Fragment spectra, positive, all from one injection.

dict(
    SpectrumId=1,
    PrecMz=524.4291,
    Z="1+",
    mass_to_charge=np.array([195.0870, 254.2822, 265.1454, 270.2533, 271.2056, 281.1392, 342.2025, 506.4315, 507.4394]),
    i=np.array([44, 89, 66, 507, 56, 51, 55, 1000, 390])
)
Ion formula probably C31H58NO5+. This scan alone may not settle the call. Observed at 26.2 min.

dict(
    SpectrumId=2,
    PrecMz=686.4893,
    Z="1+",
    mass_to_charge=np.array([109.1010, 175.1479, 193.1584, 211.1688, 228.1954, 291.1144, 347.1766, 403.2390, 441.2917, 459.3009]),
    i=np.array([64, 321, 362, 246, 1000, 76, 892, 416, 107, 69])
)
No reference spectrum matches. Tentative formulas, best first: C41H69NO5P+ (score 0.27, explains 94%). Small ions: 109.1010 C8H13+. Observed at 26.3 min.

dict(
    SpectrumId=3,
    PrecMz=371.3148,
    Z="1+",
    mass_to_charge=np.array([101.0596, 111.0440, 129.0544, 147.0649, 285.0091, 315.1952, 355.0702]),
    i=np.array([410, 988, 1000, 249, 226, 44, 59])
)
Likely Di(2-ethylhexyl) adipate, CCCCC(CC)COC(=O)CCCCC(=O)OCC(CC)CCCC (C22H42O4, [M+H]+). Confidence 0.75. Observed at 26.3 min.
Chance of each structure for C22H42O4 [M+H]+: 0.75 Di(2-ethylhexyl) adipate, CCCCC(CC)COC(=O)CCCCC(=O)OCC(CC)CCCC; 0.07 Dioctyl adipate, CCCCCCCCOC(=O)CCCCC(=O)OCCCCCCCC; 0.18 other
Peaks: m/z 147.0649 C6H11O4+; m/z 129.0544 C6H9O3+; m/z 111.0440 C6H7O2+; m/z 101.0596 C5H9O2+

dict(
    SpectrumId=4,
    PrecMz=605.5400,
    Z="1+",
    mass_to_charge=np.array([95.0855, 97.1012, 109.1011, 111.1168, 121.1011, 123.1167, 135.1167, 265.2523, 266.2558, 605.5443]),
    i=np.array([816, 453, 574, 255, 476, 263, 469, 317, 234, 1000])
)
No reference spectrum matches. Tentative formulas, best first: C39H74O2P+ (score 0.81, explains 73%). Top candidate: [M+H]+ of C39H73O2P. Small ions: 135.1167 C10H15+, 123.1167 C9H15+, 121.1011 C9H13+, 111.1168 C8H15+, 109.1011 C8H13+, 97.1012 C7H13+, 95.0855 C7H11+. Observed at 26.3 min.

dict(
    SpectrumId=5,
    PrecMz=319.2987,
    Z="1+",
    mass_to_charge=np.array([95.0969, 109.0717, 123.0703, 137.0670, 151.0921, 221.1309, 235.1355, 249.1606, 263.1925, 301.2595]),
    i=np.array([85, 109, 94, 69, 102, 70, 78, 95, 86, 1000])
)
Ion formula C22H39O+; adduct and structure open. This scan alone may not settle the call. Some main peaks are unassigned, so the spectrum may be mixed. Observed at 26.4 min.

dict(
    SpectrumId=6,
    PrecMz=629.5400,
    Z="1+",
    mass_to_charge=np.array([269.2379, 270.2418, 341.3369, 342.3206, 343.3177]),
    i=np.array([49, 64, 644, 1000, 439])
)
Ion formula probably C41H71O4+. The selected precursor is its M+2 isotope peak. Observed at 26.6 min.

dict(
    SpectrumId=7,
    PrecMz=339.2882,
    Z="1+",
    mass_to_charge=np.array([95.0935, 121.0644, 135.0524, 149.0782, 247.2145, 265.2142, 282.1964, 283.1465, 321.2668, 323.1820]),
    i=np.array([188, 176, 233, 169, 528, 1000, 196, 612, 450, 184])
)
Ion formula probably C21H39O3+. This scan alone may not settle the call. Some main peaks are unassigned, so the spectrum may be mixed. Observed at 26.6 min.

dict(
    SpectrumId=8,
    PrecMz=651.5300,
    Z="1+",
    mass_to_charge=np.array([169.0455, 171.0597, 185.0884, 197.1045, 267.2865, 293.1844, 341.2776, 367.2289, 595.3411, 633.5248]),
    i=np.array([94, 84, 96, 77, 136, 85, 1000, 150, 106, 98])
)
Ion formula C43H71O4+; adduct and structure open. This scan alone may not settle the call. Some main peaks are unassigned, so the spectrum may be mixed. Observed at 27.1 min.

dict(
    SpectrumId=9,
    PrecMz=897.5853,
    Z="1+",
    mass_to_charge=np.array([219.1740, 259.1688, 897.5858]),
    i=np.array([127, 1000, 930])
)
Ion formula probably C49H86O12P+. This ion alone may not settle the call. Confidence 0.62. Observed at 27.1 min.
Peaks: m/z 897.5858 C49H86O12P+ precursor; m/z 259.1688 C17H23O2+; m/z 219.1740 C15H23O+

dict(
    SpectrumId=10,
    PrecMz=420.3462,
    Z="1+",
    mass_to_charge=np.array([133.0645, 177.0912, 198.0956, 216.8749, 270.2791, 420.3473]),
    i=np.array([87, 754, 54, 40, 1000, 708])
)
Ion formula probably C26H46NO3+. Class: Benzene and substituted derivatives. Confidence 0.79. Observed at 27.3 min.
Peaks: m/z 420.3473 C26H46NO3+ precursor; m/z 270.2791 C17H36NO+ (C9H10O2 lost); m/z 177.0912 C11H13O2+; m/z 133.0645 C9H9O+

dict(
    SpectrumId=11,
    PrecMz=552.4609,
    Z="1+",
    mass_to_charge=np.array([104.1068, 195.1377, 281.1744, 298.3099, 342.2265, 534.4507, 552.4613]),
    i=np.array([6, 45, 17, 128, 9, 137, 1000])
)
Ion formula probably C33H62NO5+. This scan alone may not settle the call. Confidence 0.74. Observed at 28.9 min.
Peaks: m/z 552.4613 C33H62NO5+ precursor; m/z 534.4507 C33H60NO4+ (H2O lost); m/z 342.2265 C18H32NO5+; m/z 298.3099 C19H40NO+; m/z 281.1744 C16H25O4+; m/z 195.1377 C12H19O2+; m/z 104.1068 C5H14NO+

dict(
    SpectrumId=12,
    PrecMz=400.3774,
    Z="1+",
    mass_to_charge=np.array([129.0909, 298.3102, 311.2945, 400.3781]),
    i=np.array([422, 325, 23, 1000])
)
Ion formula probably C24H50NO3+. Confidence 0.74. Observed at 30.1 min.
Peaks: m/z 400.3781 C24H50NO3+ precursor; m/z 311.2945 C20H39O2+ (C4H11NO lost); m/z 298.3102 C19H40NO+ (C5H10O2 lost); m/z 129.0909 C7H13O2+

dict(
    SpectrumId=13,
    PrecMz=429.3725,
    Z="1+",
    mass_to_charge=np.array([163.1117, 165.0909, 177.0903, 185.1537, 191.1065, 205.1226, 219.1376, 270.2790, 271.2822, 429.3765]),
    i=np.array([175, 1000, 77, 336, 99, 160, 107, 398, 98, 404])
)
Ion formula probably C29H49O2+. Confidence 0.55. Observed at 32.5 min.
Chance of each structure for C29H48O2 [M+H]+: 0.29 Cc1c(C)c2c(c(C)c1O)C=CC(C)(CCCC(C)CCCC(C)CCCC(C)C)O2; 0.05 C=C(C)C(CCC(C)CCCC(C)C)CCC1(C)CCc2c(C)c(O)c(C)c(C)c2O1; 0.04 Cc1c(C)c2c(c(C)c1O)CCC(C)(CCCC(C)CCCC(C)CCC1CC1C)O2; 0.62 other
Peaks: m/z 429.3765 C29H49O2+ precursor; m/z 219.1376 C14H19O2+; m/z 205.1226 C13H17O2+; m/z 191.1065 C12H15O2+; m/z 185.1537 C11H21O2+; m/z 177.0903 C11H13O2+; m/z 165.0909 C10H13O2+; m/z 163.1117 C11H15O+

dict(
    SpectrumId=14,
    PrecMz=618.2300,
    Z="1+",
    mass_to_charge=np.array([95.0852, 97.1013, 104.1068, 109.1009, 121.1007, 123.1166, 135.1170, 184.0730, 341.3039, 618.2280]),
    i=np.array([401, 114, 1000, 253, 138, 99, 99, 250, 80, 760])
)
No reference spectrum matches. No confident formula. Small ions: 135.1170 C10H15+, 123.1166 C9H15+, 121.1007 C9H13+, 109.1009 C8H13+, 104.1068 C5H14NO+, 97.1013 C7H13+, 95.0852 C7H11+. Commonly read as 104.1068 (choline), though other structures fit. Observed at 32.6 min.

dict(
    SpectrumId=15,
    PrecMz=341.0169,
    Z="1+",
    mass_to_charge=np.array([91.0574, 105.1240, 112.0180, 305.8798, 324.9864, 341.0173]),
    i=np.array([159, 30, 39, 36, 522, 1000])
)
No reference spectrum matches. Tentative formulas, best first: C14H14ClN2O2S2+ (score 0.73, explains 78%). Top candidate: [M+H]+ of C14H13ClN2O2S2. Observed at 35.4 min.

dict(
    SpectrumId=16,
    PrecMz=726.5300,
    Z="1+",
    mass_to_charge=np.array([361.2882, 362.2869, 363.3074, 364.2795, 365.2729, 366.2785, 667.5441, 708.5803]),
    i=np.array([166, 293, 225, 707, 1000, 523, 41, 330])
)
Ion formula probably C41H75NO7P+. The selected precursor is its M+2 isotope peak. Observed at 42.4 min.

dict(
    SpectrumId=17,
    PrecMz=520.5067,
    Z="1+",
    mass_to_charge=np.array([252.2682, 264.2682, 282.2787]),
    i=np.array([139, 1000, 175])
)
A weak lead: Cer 34:1;O2, C34H67NO3, [M+H-H2O]+. Confidence 0.57. Observed at 44.0 min.
Peaks: m/z 282.2787 C18H36NO+; m/z 264.2682 C18H34N+; m/z 252.2682 C17H34N+

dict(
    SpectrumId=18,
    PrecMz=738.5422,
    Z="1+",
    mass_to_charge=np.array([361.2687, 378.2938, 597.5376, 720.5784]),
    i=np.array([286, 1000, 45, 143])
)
Ion formula probably C42H77NO7P+. This scan alone may not settle the call. Observed at 44.7 min.

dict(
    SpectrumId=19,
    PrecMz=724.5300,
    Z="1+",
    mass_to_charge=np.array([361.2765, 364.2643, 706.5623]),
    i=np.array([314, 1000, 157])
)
Ion formula probably C41H75NO7P+. Class: Glycerophospholipids. Confidence 0.83. Observed at 45.1 min.
Peaks: m/z 364.2643 C25H34NO+; m/z 361.2765 C26H35N+•

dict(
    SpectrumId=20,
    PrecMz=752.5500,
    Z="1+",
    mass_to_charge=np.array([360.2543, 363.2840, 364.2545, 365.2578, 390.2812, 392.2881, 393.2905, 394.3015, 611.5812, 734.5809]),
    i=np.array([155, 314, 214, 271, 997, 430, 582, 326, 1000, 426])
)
Ion formula probably C43H77NO7P+. The selected precursor is its M+2 isotope peak. Observed at 45.2 min.

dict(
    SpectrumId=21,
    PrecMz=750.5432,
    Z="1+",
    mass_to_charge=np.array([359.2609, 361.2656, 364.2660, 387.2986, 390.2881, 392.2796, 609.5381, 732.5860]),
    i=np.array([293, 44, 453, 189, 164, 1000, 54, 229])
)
Ion formula probably C43H77NO7P+. This scan alone may not settle the call. Confidence 0.73. Observed at 45.2 min.
Peaks: m/z 609.5381 C38H74O3P+ (C5H3NO4 lost); m/z 392.2796 C23H38NO4+; m/z 359.2609 C26H33N+•

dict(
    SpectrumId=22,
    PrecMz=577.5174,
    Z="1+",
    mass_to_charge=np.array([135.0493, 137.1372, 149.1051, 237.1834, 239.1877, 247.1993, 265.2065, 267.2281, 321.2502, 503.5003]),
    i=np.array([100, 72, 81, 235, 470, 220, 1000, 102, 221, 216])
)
Ion formula C37H69O4+; adduct and structure open. This scan alone may not settle the call. Observed at 45.5 min.

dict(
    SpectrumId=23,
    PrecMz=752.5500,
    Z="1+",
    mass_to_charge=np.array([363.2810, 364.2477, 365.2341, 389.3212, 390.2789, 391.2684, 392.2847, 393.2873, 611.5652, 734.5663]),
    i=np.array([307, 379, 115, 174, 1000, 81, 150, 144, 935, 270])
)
Ion formula probably C43H77NO7P+. The selected precursor is its M+2 isotope peak. Confidence 0.52. Observed at 46.2 min.

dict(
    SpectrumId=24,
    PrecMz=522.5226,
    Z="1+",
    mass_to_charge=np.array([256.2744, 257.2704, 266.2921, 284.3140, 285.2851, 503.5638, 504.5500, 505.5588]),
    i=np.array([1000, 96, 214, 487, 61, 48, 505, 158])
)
Ion formula probably C34H68NO2+. Observed at 46.5 min.

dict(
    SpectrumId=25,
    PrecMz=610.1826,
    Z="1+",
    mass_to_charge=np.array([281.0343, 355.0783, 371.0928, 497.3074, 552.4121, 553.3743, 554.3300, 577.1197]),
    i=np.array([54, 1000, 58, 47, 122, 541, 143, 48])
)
Reads as siloxane background ion. This scan alone may not settle the call. Confidence 0.93. Observed at 47.2 min.

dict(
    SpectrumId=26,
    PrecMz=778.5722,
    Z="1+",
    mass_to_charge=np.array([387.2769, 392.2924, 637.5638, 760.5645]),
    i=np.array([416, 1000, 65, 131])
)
Ion formula probably C45H81NO7P+. Class: Glycerophospholipids. Confidence 0.83. Observed at 49.3 min.
Peaks: m/z 760.5645 C45H79NO6P+ (H2O lost); m/z 387.2769 C24H37NO3+•

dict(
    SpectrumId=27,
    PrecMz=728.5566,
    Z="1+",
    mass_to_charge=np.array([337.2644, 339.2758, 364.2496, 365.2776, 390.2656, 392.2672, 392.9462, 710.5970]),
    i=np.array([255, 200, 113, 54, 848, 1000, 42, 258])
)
Ion formula probably C41H79NO7P+. Confidence 0.78. Observed at 51.0 min.
Peaks: m/z 364.2496 C21H34NO4+

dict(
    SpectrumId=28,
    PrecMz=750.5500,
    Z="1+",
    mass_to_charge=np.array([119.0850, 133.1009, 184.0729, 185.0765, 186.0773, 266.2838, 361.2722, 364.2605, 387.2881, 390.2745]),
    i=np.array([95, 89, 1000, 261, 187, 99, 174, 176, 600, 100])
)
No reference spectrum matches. No confident formula. Small ions: 133.1009 C10H13+, 119.0850 C9H11+. Observed at 52.6 min.

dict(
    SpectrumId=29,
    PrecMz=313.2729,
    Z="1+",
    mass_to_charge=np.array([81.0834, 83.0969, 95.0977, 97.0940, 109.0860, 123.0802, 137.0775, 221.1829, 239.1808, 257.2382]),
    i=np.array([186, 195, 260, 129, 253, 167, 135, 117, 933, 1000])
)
Ion formula C19H37O3+; adduct and structure open. This scan alone may not settle the call. Some main peaks are unassigned, so the spectrum may be mixed. Observed at 53.4 min.

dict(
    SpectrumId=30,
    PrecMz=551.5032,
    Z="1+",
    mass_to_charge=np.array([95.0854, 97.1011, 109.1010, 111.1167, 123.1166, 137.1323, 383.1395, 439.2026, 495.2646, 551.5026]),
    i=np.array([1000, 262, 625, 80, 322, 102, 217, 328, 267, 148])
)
Ion formula C35H67O4+; adduct and structure open. Confidence 1.00. Observed at 53.5 min.
Peaks: m/z 551.5026 C35H67O4+ precursor; m/z 137.1323 C10H17+; m/z 123.1166 C9H15+; m/z 111.1167 C8H15+; m/z 109.1010 C8H13+; m/z 97.1011 C7H13+; m/z 95.0854 C7H11+

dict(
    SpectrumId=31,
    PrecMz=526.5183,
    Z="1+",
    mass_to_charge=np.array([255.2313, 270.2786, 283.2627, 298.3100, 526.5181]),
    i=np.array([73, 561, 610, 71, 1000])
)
Ion formula C33H68NO3+; adduct and structure open. This scan alone may not settle the call. Confidence 0.97. Observed at 53.6 min.
Peaks: m/z 526.5181 C33H68NO3+ precursor; m/z 298.3100 C19H40NO+; m/z 283.2627 C18H35O2+; m/z 270.2786 C17H36NO+; m/z 255.2313 C16H31O2+

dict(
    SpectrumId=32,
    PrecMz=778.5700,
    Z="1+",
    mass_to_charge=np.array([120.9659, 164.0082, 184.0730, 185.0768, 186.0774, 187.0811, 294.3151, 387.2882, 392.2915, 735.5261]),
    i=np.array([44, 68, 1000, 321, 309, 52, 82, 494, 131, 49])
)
Ion formula probably C45H81NO7P+. This scan alone may not settle the call. Confidence 0.68. Observed at 54.1 min.
Peaks: m/z 392.2915 C20H43NO4P+; m/z 387.2882 C25H39O3+; m/z 294.3151 C20H40N+; m/z 184.0730 C5H15NO4P+

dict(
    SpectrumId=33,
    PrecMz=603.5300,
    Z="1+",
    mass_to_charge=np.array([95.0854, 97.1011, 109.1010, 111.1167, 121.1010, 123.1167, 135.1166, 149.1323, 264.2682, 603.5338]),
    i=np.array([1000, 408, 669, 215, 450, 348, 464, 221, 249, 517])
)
C39H71O4+; most likely C39H72O5 as [M+H-H2O]+. No structure assigned. Class: Glycerolipids. Confidence 0.87. Observed at 54.6 min.
Peaks: m/z 603.5338 C39H71O4+ precursor; m/z 149.1323 C11H17+; m/z 135.1166 C10H15+; m/z 123.1167 C9H15+; m/z 121.1010 C9H13+; m/z 111.1167 C8H15+; m/z 109.1010 C8H13+; m/z 97.1011 C7H13+; m/z 95.0854 C7H11+

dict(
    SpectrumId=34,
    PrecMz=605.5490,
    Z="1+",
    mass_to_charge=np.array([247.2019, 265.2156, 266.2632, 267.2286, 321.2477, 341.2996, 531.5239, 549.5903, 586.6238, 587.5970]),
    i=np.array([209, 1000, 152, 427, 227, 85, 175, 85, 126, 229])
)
Ion formula probably C39H73O4+. Observed at 55.3 min.

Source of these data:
Sample origin: Homo sapiens
MS platform: LTQ Orbitrap Velos
Preparation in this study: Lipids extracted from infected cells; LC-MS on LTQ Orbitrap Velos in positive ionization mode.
Sample metadata: material: cells; dose: MOI 5; strain: 2B4; treatment: icSARS-CoV delta ORF6 mutant infection; method: lipidomics, positive ionization, LTQ Orbitrap Velos; time: 36 h post-infection
Study: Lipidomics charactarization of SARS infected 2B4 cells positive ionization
Tags: proteomics
